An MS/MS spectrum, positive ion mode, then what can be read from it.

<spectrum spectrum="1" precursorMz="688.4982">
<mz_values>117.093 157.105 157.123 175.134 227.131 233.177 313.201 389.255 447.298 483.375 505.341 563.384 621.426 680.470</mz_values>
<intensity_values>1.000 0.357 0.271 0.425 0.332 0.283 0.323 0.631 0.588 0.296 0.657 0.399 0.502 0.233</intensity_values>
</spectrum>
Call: Tentative composition C37H70NO10+. This ion alone may not settle the call. RT 9.0 min.

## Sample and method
Source: Homo sapiens
MS platform: maXis
Preparation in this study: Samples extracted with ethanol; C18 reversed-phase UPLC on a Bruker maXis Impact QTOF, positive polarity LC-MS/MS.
Method: C18 RP-UPLC maXis Impact positive mode
Clinical group: healthy late preterm infant
Material: feces
Repository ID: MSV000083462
